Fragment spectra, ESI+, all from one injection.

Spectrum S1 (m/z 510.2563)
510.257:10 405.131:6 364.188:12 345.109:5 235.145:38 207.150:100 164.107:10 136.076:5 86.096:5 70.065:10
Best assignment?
Low-mass fragments fit 164.107 C10H14NO+, 136.076 C8H10NO+, 70.065 C4H8N+. No confident formula. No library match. Retention 150 s.

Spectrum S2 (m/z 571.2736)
368.164:15 286.104:13[C11H16N3O6+] 269.097:18[C20H13O+] 268.094:19[C11H14N3O5+] 188.111:37 187.108:100[C8H15N2O3+] 129.102:19[C6H13N2O+] 110.071:11[C5H8N3+] 86.096:38[C5H12N+] 84.081:19[C5H10N+]
What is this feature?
Tentative composition C24H39N6O10+. This scan alone may not settle the call. Retention 145 s.

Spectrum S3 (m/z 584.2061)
456.139:16[C14H26N5O10S+] 330.192:18 327.096:100[C9H19N4O7S+] 326.102:18 325.099:21 235.119:17 231.043:17 147.058:28[C5H11N2OS+] 129.102:17[C6H13N2O+] 110.071:17[C5H8N3+]
Best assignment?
C21H38N5O10S2+; most likely C21H37N5O10S2 as [M+H]+. No structure assigned. This scan alone may not settle the call. Retention 141 s.
Chance of each structure for C21H37N5O10S2 [M+H]+: CC(C)(CO)C(O)C(=O)NCCC(=O)NCCSSCC(NC(=O)CCC(N)C(=O)O)C(=O)NCC(=O)O (in silico), p=0.16; none of these, p=0.84

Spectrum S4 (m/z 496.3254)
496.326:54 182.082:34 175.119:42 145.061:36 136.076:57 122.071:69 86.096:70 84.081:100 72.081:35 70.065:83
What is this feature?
Low-mass fragments fit 145.061 C5H9N2O3+, 136.076 C8H10NO+, 122.071 C6H8N3+, 86.096 C5H12N+, 84.081 C5H10N+, 72.081 C4H10N+, 70.065 C4H8N+. No confident formula. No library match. Retention 146 s.

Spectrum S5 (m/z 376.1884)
279.135:4 261.124:7[C14H17N2O3+] 239.139:1 233.129:47[C13H17N2O2+] 229.155:1 136.076:21[C8H10NO+] 116.071:19[C5H10NO2+] 86.096:2 72.081:4 70.065:100[C4H8N+]
What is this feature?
[M+H]+ of C19H25N3O5; a weak lead is Pro-Tyr-Pro, O=C(NC(Cc1ccc(O)cc1)C(=O)N1CCCC1C(=O)O)C1CCCN1 or something close to it. Retention 145 s.
Chance of each structure for C19H25N3O5 [M+H]+: Pro-Tyr-Pro, O=C(NC(Cc1ccc(O)cc1)C(=O)N1CCCC1C(=O)O)C1CCCN1, p=0.68; Tyr-Pro-Pro, NC(Cc1ccc(O)cc1)C(=O)N1CCCC1C(=O)N1CCCC1C(=O)O, p=0.03; none of these, p=0.29

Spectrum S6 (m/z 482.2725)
482.271:51[C21H36N7O6+ (precursor)] 255.145:84[C11H19N4O3+] 212.140:12[C10H18N3O2+] 183.113:12[C9H15N2O2+] 175.119:27[C6H15N4O2+] 158.093:15[C6H12N3O2+] 140.082:24[C6H10N3O+] 122.071:12[C6H8N3+] 115.087:13[C5H11N2O+] 70.065:100[C4H8N+]
Annotation?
C21H36N7O6+; most likely C21H35N7O6 as [M+H]+. No structure assigned. Class: Polypeptides. Retention 143 s.

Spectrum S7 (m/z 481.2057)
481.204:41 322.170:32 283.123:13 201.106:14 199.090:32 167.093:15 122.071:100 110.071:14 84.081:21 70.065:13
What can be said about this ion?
Low-mass fragments fit 167.093 C7H11N4O+, 122.071 C6H8N3+, 110.071 C5H8N3+, 84.081 C5H10N+, 70.065 C4H8N+. No confident formula. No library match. Retention 150 s.

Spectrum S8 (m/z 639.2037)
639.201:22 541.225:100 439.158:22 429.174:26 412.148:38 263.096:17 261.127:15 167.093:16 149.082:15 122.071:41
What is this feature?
Losses from the precursor: H3PO4 to 541.225. Low-mass fragments fit 167.093 C7H11N4O+, 149.082 C7H9N4+, 122.071 C6H8N3+. No confident formula. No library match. Retention 143 s.

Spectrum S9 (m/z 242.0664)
137.023:100[C7H5O3+] 109.028:3 107.013:1 106.050:14[C3H8NO3+] 88.039:9[C3H6NO2+] 86.096:2 84.081:2 81.033:2 70.065:2 60.044:17[C2H6NO+]
Best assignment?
[M+H]+ of C10H11NO6; best candidate, uncertain: N-(2,3-Dihydroxybenzoyl)-serine, O=C(NC(CO)C(=O)O)c1cccc(O)c1O. Class: Carboxylic acids and derivatives. Retention 143 s.
Chance of each structure for C10H11NO6 [M+H]+: N-(2,3-Dihydroxybenzoyl)-serine, O=C(NC(CO)C(=O)O)c1cccc(O)c1O, p=0.52; 2-[(2,4-dihydroxybenzoyl)amino]-3-hydroxypropanoic acid, O=C(NC(CO)C(=O)O)c1ccc(O)cc1O, p=0.14; 2-[(2,6-dihydroxybenzoyl)amino]-3-hydroxypropanoic acid, O=C(NC(CO)C(=O)O)c1c(O)cccc1O, p=0.07; none of these, p=0.27

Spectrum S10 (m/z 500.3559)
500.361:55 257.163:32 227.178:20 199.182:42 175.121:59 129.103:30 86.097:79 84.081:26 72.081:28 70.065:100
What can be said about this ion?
Low-mass fragments fit 86.097 C5H12N+, 84.081 C5H10N+, 72.081 C4H10N+, 70.065 C4H8N+. No confident formula. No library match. Retention 144 s.

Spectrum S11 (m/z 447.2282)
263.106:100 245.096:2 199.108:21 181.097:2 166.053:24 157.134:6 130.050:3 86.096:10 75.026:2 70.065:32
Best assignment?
Probably not a sample metabolite as such: magnesium adduct ion, MgC15H36N4O8Na+. Retention 147 s.

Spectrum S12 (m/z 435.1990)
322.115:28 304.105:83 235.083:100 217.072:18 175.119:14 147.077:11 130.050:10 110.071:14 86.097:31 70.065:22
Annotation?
Formula candidates: C19H27N6O6+ (score 0.50, explains 100%). If right, neutral C19H26N6O6, [M+H]+. Assuming C19H27N6O6+: assigned ions: 322.115 C13H16N5O5+, 304.105 C13H14N5O4+, 235.083 C10H11N4O3+, 217.072 C10H9N4O2+, 175.119 C6H15N4O2+, 147.077 C5H11N2O3+, 130.050 C5H8NO3+, 110.071 C5H8N3+, 86.097 C5H12N+, 70.065 C4H8N+. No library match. Retention 141 s.

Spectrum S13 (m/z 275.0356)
275.037:85[C11H13Cl2N2O2+ (precursor)] 165.066:28[C8H9N2O2+] 148.076:45[C9H10NO+] 130.065:42[C9H8N+] 120.081:28[C8H10N+] 106.065:35[C7H8N+] 86.096:26[C5H12N+] 84.081:48[C5H10N+] 72.081:28[C4H10N+] 70.065:100[C4H8N+]
What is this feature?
Tentative composition C11H13Cl2N2O2+. Another ion of the same compound would help confirm this. Retention 148 s.

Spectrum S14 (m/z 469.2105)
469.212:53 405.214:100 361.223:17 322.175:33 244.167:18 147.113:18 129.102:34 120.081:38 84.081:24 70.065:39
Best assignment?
Low-mass fragments fit 147.113 C6H15N2O2+, 129.102 C6H13N2O+, 120.081 C8H10N+, 84.081 C5H10N+, 70.065 C4H8N+. Formula candidates: C24H29N4O6+ (score 0.10, explains 97%). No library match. Retention 146 s.

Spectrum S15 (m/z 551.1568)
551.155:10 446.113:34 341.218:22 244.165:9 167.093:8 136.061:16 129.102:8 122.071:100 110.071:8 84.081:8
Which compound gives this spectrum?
Low-mass fragments fit 167.093 C7H11N4O+, 122.071 C6H8N3+, 110.071 C5H8N3+, 84.081 C5H10N+. No confident formula. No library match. Retention 145 s.

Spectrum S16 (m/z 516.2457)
273.124:23[C15H17N2O3+] 256.130:26[C11H18N3O4+] 245.131:77 244.130:72[C10H18N3O4+] 217.134:35[C13H17N2O+] 148.076:26[C9H10NO+] 147.077:19[C5H11N2O3+] 86.096:41[C5H12N+] 84.081:24[C5H10N+] 70.065:100[C4H8N+]
Best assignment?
Tentative composition C25H34N5O7+. Retention 148 s.

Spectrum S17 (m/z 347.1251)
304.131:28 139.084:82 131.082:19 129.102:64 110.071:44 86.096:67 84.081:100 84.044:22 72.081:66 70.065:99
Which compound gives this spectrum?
Low-mass fragments fit 131.082 C5H11N2O2+, 129.102 C6H13N2O+, 110.071 C5H8N3+, 86.096 C5H12N+, 84.081 C5H10N+, 84.044 C4H6NO+, 72.081 C4H10N+, 70.065 C4H8N+. No confident formula. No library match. Retention 144 s.

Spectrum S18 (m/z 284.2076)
130.065:40 130.050:27 120.081:26 110.071:51 89.060:41[C4H9O2+] 86.096:41 84.081:30 84.044:95 72.081:40 70.065:100
What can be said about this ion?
Tentative composition C12H30NO6+. Class: Organooxygen compounds. This scan alone may not settle the call. Retention 140 s.

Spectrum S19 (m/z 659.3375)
659.339:73[C27H47N8O11+ (precursor)] 390.164:69 384.226:62 373.137:61 355.126:65 258.109:68 243.109:100 132.077:56[C4H10N3O2+] 129.102:54[C6H13N2O+] 86.096:65[C5H12N+]
What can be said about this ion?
C27H47N8O11+; most likely C27H46N8O11 as [M+H]+. No structure assigned. Retention 144 s.
Chance of each structure for C27H46N8O11 [M+H]+: CCC(C)C(N)C(=O)NCC(=O)NC(C(=O)NC(CC(N)=O)C(=O)NC(CCC(N)=O)C(=O)NC(CCC(=O)O)C(=O)O)C(C)C (in silico), p=0.16; none of these, p=0.84

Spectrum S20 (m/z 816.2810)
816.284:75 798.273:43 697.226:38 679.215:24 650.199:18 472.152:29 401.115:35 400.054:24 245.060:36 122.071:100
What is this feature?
Low-mass fragments fit 122.071 C6H8N3+. No confident formula. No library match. Retention 142 s.

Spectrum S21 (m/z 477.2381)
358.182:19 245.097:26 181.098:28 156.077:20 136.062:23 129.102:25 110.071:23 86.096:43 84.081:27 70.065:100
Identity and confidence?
Low-mass fragments fit 156.077 C6H10N3O2+, 136.062 C5H6N5+, 129.102 C6H13N2O+, 110.071 C5H8N3+, 86.096 C5H12N+, 84.081 C5H10N+, 70.065 C4H8N+. No confident formula. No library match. Retention 141 s.

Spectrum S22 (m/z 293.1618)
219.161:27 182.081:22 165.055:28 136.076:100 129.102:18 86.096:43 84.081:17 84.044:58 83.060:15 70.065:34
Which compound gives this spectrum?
Losses from the precursor: C2H2O3 to 219.161. Formula candidates: C14H21N4O3+ (score 0.84, explains 100%). If right, neutral C14H20N4O3, [M+H]+. Assuming C14H21N4O3+: main product ions: 219.161 C12H19N4+, 182.081 C9H12NO3+, 165.055 C9H9O3+, 136.076 C8H10NO+, 129.102 C6H13N2O+, 86.096 C5H12N+, 84.081 C5H10N+, 84.044 C4H6NO+, 83.060 C4H7N2+, 70.065 C4H8N+. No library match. Retention 146 s.

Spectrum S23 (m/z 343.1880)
155.083:12 130.066:15 129.103:23[C6H13N2O+] 122.072:11[C6H8N3+] 110.072:15[C5H8N3+] 86.097:37[C5H12N+] 84.081:36[C5H10N+] 84.045:14[C4H6NO+] 72.081:30[C4H10N+] 70.066:100[C4H8N+]
Best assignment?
Tentative composition C17H23N6O2+. Another ion of the same compound would help confirm this. Retention 144 s.

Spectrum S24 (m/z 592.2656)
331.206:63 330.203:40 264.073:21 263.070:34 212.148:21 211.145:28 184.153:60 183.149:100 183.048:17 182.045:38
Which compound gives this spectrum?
No confident formula. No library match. Retention 138 s.

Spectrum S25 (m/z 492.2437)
492.242:100[C21H35N5NaO7+ (precursor)] 462.232:93[C20H33N5NaO6+ loss of CH2O] 417.212:24[C19H30N4NaO5+ loss of C2H5NO2] 379.196:75[C16H28N4NaO5+] 334.174:71[C15H25N3NaO4+] 129.102:22[C6H13N2O+] 122.071:20[C6H8N3+] 86.096:32[C5H12N+] 84.081:19[C5H10N+] 70.065:53[C4H8N+]
Best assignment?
Tentative composition C21H35N5NaO7+. Another ion of the same compound would help confirm this. Retention 142 s.

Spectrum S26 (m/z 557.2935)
513.304:12[C23H41N6O7+ loss of CO2] 252.135:18[C12H18N3O3+] 244.166:60[C11H22N3O3+] 242.114:16[C10H16N3O4+] 215.139:100[C10H19N2O3+] 129.102:32[C6H13N2O+] 114.091:13[C6H12NO+] 84.081:25[C5H10N+] 84.044:18[C4H6NO+] 72.081:14[C4H10N+]
Identity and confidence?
Tentative composition C24H41N6O9+. Retention 146 s.

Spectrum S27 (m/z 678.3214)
678.320:23[C29H44N9O10+ (precursor)] 435.200:50[C19H27N6O6+] 417.189:66 407.205:30[C18H27N6O5+] 389.194:27[C18H25N6O4+] 322.115:60 304.105:100 244.129:87[C10H18N3O4+] 235.083:57[C10H11N4O3+] 147.076:17[C5H11N2O3+]
Annotation?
Tentative composition C29H44N9O10+. Class: Polypeptides. Retention 142 s.

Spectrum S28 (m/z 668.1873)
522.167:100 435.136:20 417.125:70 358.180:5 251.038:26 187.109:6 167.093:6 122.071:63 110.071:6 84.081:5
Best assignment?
Low-mass fragments fit 167.093 C7H11N4O+, 122.071 C6H8N3+, 110.071 C5H8N3+, 84.081 C5H10N+. No confident formula. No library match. Retention 141 s.

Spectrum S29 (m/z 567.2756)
567.275:100[C23H40N6NaO9+ (precursor)] 523.249:25[C21H36N6NaO8+ loss of C2H4O] 468.206:50[C18H31N5NaO8+ loss of C5H9NO] 424.181:53[C16H27N5NaO7+] 380.154:32[C14H23N5NaO6+] 281.121:14 203.102:15 129.102:15[C6H13N2O+] 86.096:12[C5H12N+] 84.080:12[C5H10N+]
Best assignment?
C23H40N6NaO9+; most likely C23H40N6O9 as [M+Na]+. No structure assigned. This scan alone may not settle the call. Retention 138 s.
Chance of each structure for C23H40N6O9 [M+Na]+: CC(C)C(NC(=O)C1CCCN1C(=O)C(NC(=O)C(CCC(N)=O)NC(=O)C(N)C(C)O)C(C)O)C(=O)O (in silico), p=0.13; none of these, p=0.87

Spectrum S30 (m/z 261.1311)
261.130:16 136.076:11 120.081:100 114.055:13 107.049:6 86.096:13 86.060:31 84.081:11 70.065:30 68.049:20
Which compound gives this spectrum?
Low-mass fragments fit 136.076 C8H10NO+, 120.081 C8H10N+, 114.055 C5H8NO2+, 107.049 C7H7O+, 86.096 C5H12N+, 86.060 C4H8NO+, 84.081 C5H10N+, 70.065 C4H8N+, 68.049 C4H6N+. No confident formula. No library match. Retention 141 s.

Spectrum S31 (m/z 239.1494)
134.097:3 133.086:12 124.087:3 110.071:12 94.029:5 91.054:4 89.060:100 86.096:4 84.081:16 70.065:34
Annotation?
Low-mass fragments fit 110.071 C5H8N3+, 89.060 C4H9O2+, 84.081 C5H10N+, 70.065 C4H8N+. No confident formula. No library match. Retention 140 s.

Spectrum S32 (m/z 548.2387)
286.177:100[C13H24N3O4+] 263.070:21 246.044:8 211.144:28[C11H19N2O2+] 189.124:8[C8H17N2O3+] 183.150:82[C10H19N2O+] 182.045:49[C8H8NO4+] 171.077:7[C7H11N2O3+] 164.034:8[C8H6NO3+] 101.023:7[C4H5O3+]
What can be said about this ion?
Tentative composition C22H38N5O9S+. Retention 140 s.

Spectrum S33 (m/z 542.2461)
409.208:7 338.135:15[C15H20N3O6+] 302.172:35[C13H24N3O5+] 244.130:18[C10H18N3O4+] 197.129:23[C10H17N2O2+] 169.134:100[C9H17N2O+] 129.102:10[C6H13N2O+] 110.071:7[C5H8N3+] 86.096:10[C5H12N+] 84.044:9[C4H6NO+]
Identity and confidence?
C23H36N5O10+; most likely C23H35N5O10 as [M+H]+. No structure assigned. Class: Polypeptides. Retention 146 s.
Chance of each structure for C23H35N5O10 [M+H]+: CC(C)C(NC(=O)C1CCCN1C(=O)C(CCC(=O)O)NC(=O)C1CCC(=O)N1)C(=O)NC(CO)C(=O)O (in silico), p=0.10; none of these, p=0.90

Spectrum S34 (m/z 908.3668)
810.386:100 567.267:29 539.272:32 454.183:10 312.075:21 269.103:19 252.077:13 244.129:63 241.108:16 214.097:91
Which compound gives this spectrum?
Losses from the precursor: H3PO4 to 810.386. No confident formula. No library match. Retention 149 s.

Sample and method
Organism: Escherichia coli
Acquired on: Orbitrap ID-X
This injection: method: Orbitrap ID-X LC-MS/MS; extract: XAD resin
Study: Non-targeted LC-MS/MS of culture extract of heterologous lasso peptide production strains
Keywords: Lasso Peptides, Heterologous Production, Natural Products
MassIVE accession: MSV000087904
